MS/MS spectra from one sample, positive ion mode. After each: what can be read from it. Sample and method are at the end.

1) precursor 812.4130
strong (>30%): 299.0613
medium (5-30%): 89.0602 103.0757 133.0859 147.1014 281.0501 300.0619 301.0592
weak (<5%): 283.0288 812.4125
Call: Reads as siloxane background ion. Estimated probability 0.95. Retention 7.6 min.

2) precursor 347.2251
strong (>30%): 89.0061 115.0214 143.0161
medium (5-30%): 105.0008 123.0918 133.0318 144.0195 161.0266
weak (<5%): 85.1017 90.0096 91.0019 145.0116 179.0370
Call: Tentatively 3-(3-dodecoxy-3-oxopropyl)sulfanylpropanoic acid, CCCCCCCCCCCCOC(=O)CCSCCC(=O)O or a related isomer (C18H34O4S, [M+H]+). Estimated probability 0.61. Retention 7.6 min.
Chance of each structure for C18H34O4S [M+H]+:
3-(3-dodecoxy-3-oxopropyl)sulfanylpropanoic acid, CCCCCCCCCCCCOC(=O)CCSCCC(=O)O: 61%
something else: 39%

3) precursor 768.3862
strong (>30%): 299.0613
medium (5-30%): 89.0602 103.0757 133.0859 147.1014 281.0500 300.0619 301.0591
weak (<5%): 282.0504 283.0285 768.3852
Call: Reads as siloxane background ion. Estimated probability 0.95. Retention 7.6 min.

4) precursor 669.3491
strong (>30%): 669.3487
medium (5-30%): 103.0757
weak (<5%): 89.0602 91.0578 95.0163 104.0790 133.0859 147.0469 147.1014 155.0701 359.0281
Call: Best ion formula, uncertain: C29H58KO14+. Estimated probability 0.66. Retention 7.6 min.
Chance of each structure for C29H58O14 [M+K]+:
COCCOCCOCCOCCOCCOCCOCCOCCOCCOCCOCCOCC(=O)OC(C)(C)C: 7%
C=COCCOCCOCCOCCOCCOCCOCCOCCOCCOCCOCCOCCOCCOC: 7%
COCCOCCOCCOCCOCCOCCOCCOCCOCCOCCOCCOCCOC(=O)C(C)C: 3%
something else: 83%

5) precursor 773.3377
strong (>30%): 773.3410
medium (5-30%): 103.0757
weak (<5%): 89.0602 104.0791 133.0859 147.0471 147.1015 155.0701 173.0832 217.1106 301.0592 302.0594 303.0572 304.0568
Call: Small ions: 89.0602 C4H9O2+. Commonly read as 89.0602 (polyethylene glycol unit), though other structures fit. Formula: undetermined. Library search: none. Retention 7.6 min.

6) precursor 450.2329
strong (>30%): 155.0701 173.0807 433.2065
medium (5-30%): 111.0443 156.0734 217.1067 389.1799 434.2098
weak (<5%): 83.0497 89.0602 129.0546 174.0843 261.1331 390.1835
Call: Precursor loses NH3 to 433.2065. Likely 1,4,7,14,17,20-hexaoxacyclohexacosane-8,13,21,26-tetrone, O=C1CCCCC(=O)OCCOCCOC(=O)CCCCC(=O)OCCOCCO1 (C20H32O10, [M+NH4]+). Class: Carboxylic acids and derivatives. Estimated probability 0.74. Retention 7.7 min.
Chance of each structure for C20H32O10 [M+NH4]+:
1,4,7,14,17,20-hexaoxacyclohexacosane-8,13,21,26-tetrone, O=C1CCCCC(=O)OCCOCCOC(=O)CCCCC(=O)OCCOCCO1: 74%
something else: 26%

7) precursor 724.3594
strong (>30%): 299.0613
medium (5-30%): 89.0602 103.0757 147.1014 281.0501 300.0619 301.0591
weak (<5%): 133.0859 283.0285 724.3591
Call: Reads as siloxane background ion. Estimated probability 0.95. Retention 7.7 min.

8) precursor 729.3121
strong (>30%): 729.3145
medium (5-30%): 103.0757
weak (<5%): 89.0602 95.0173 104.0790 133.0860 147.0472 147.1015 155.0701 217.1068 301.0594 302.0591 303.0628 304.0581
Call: Small ions: 89.0602 C4H9O2+. Commonly read as 89.0602 (polyethylene glycol unit), though other structures fit. Formula: undetermined. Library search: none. Retention 7.7 min.

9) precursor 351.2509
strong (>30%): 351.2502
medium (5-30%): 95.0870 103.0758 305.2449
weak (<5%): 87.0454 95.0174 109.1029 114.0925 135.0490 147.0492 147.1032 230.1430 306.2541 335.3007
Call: Precursor loses CH2O2 to 305.2449. Ion C19H36NaO4+, likely [M+Na]+ of C19H36O4; structure open. Estimated probability 0.76. Retention 7.7 min.

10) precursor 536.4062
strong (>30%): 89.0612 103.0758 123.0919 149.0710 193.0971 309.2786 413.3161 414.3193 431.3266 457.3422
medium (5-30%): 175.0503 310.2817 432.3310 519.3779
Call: Small ions: 123.0919 C7H11N2+, 89.0612 C4H9O2+. Commonly read as 89.0612 (polyethylene glycol unit), though other structures fit. Tentative formulas, best first: C30H54N3O5+, score 0.88. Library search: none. Retention 7.7 min.

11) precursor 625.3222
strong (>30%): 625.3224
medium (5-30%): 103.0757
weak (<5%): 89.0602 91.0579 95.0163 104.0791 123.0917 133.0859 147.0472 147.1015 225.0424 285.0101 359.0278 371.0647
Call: Small ions: 123.0917 C7H11N2+, 89.0602 C4H9O2+. Commonly read as 89.0602 (polyethylene glycol unit), though other structures fit. Formula: undetermined. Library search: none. Retention 7.7 min.

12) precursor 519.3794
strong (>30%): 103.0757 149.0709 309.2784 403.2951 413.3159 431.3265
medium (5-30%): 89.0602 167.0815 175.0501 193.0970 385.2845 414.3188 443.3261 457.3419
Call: Small ions: 89.0602 C4H9O2+. Commonly read as 89.0602 (polyethylene glycol unit), though other structures fit. Tentative formulas, best first: C30H51N2O5+, score 0.39. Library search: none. Retention 7.7 min.

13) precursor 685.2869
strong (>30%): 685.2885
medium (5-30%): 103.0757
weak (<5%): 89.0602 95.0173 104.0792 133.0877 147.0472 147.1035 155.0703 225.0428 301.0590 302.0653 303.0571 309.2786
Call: Small ions: 89.0602 C4H9O2+. Commonly read as 89.0602 (polyethylene glycol unit), though other structures fit. Formula: undetermined. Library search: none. Retention 7.8 min.

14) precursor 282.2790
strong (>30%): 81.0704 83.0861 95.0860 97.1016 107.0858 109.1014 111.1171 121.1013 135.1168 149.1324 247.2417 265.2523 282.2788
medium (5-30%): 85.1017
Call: Precursor loses NH3 to 265.2523, H2O + NH3 to 247.2417. A weak lead: FA 18:1 amide, C18H35NO, [M+H]+. Estimated probability 0.52. Retention 7.8 min.

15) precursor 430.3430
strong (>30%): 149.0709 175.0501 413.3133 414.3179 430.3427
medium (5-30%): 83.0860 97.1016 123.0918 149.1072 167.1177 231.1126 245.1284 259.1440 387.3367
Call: Precursor loses HNCO to 387.3367. Ion C26H44N3O2+, likely [M+H]+ of C26H43N3O2; structure open. Class: Benzene and substituted derivatives. Estimated probability 0.94. Retention 7.8 min.

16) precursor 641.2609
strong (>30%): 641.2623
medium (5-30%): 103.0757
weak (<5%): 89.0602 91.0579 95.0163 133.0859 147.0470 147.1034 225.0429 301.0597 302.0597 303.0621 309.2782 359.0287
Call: Small ions: 89.0602 C4H9O2+. Commonly read as 89.0602 (polyethylene glycol unit), though other structures fit. Formula: undetermined. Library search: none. Retention 7.8 min.

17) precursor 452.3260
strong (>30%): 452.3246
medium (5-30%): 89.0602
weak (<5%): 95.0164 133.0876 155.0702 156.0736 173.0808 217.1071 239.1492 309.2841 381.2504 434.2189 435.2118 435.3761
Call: Ion C26H43N3NaO2+, likely [M+Na]+ of C26H43N3O2; structure open. Another ion of the same compound would help confirm this. Estimated probability 0.87. Retention 7.8 min.

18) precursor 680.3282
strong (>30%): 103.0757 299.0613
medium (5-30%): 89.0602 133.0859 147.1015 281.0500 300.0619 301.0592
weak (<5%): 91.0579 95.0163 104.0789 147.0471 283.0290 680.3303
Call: Reads as siloxane background ion. Estimated probability 0.95. Retention 7.9 min.

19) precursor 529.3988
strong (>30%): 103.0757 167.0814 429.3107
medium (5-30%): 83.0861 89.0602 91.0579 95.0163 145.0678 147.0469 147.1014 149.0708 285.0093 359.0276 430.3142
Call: Small ions: 89.0602 C4H9O2+, 83.0861 C6H11+. Commonly read as 89.0602 (polyethylene glycol unit), though other structures fit. Formula: undetermined. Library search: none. Retention 7.9 min.

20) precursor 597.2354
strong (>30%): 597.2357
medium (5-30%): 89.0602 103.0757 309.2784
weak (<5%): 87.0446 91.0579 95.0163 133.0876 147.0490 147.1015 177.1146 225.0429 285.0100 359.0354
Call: Small ions: 89.0602 C4H9O2+, 87.0446 C4H7O2+. Commonly read as 89.0602 (polyethylene glycol unit), though other structures fit. Formula: undetermined. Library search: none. Retention 7.9 min.

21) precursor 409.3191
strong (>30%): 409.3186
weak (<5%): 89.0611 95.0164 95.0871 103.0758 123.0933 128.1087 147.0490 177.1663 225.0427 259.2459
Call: Composition C25H42N2NaO+; not identified further. Another ion of the same compound would help confirm this. Retention 8.0 min.

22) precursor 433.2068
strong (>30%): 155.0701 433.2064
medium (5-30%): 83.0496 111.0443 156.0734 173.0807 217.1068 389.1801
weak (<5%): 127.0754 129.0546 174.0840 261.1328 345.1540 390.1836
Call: [M+H]+ of C20H32O10; best candidate, uncertain: 1,4,7,14,17,20-hexaoxacyclohexacosane-8,13,21,26-tetrone, O=C1CCCCC(=O)OCCOCCOC(=O)CCCCC(=O)OCCOCCO1. Class: Carboxylic acids and derivatives. Estimated probability 0.67. Retention 8.0 min.
Chance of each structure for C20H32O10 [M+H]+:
1,4,7,14,17,20-hexaoxacyclohexacosane-8,13,21,26-tetrone, O=C1CCCCC(=O)OCCOCCOC(=O)CCCCC(=O)OCCOCCO1: 67%
something else: 33%

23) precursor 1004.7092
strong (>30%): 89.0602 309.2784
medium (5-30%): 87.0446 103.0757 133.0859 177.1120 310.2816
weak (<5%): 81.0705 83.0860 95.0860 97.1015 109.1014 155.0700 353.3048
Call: Small ions: 89.0602 C4H9O2+, 87.0446 C4H7O2+. Commonly read as 89.0602 (polyethylene glycol unit), though other structures fit. Formula: undetermined. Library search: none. Retention 8.0 min.

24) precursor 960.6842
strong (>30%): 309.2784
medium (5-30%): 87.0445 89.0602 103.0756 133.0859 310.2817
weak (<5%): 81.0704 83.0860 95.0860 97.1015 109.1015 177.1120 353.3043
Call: Small ions: 89.0602 C4H9O2+, 87.0445 C4H7O2+. Commonly read as 89.0602 (polyethylene glycol unit), though other structures fit. Formula: undetermined. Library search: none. Retention 8.0 min.

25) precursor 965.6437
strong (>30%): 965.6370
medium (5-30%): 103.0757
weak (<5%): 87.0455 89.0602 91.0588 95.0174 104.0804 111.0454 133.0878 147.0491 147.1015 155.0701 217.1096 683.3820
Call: Small ions: 111.0454 C6H7O2+, 89.0602 C4H9O2+, 87.0455 C4H7O2+. Formula: undetermined. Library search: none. Retention 8.0 min.

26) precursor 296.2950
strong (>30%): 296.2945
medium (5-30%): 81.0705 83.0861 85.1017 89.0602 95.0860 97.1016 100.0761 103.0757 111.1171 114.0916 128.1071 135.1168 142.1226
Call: Ion C19H38NO+, likely [M+H]+ of C19H37NO; structure open. Estimated probability 0.82. Retention 8.0 min.

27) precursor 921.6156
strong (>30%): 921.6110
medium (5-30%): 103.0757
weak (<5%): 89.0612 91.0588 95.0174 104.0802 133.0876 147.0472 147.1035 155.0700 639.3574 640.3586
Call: Tentatively CCCCCCCCC=CCCCCCCCC(=O)OCCOCCOCCOCCOCCOCCOCCOCCOCCOCCOCCOCCOCCOCCO or a related isomer (C46H90O16, [M+Na]+). Another ion of the same compound would help confirm this. Estimated probability 0.70. Retention 8.0 min.

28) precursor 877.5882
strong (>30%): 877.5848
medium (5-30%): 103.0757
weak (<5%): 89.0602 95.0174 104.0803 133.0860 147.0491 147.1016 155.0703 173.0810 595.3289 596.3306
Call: Ion C44H86NaO15+, likely [M+Na]+ of C44H86O15; structure open. Another ion of the same compound would help confirm this. Estimated probability 0.86. Retention 8.1 min.

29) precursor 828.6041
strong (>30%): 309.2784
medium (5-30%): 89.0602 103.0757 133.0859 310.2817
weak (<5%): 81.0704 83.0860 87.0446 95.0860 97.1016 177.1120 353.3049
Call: Tentatively CCCCCCCCC=CCCCCCCCC(=O)OCCOCCOCCOCCOCCOCCOCCOCCOCCOCCOCCOCCO or a related isomer (C42H82O14, [M+NH4]+). Estimated probability 0.68. Retention 8.1 min.
Chance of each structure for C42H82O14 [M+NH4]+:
CCCCCCCCC=CCCCCCCCC(=O)OCCOCCOCCOCCOCCOCCOCCOCCOCCOCCOCCOCCO: 68%
something else: 32%

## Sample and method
Sample origin: Homo sapiens
Instrument: Q Exactive
Study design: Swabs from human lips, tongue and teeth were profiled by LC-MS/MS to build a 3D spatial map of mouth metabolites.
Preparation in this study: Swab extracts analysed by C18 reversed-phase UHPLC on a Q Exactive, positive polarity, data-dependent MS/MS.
Material: mouth swab
Method: C18 RP-UHPLC, Q Exactive, positive mode
Study: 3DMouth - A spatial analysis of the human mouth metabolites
Keywords: Human, Swab, Mouth, Teeth
MassIVE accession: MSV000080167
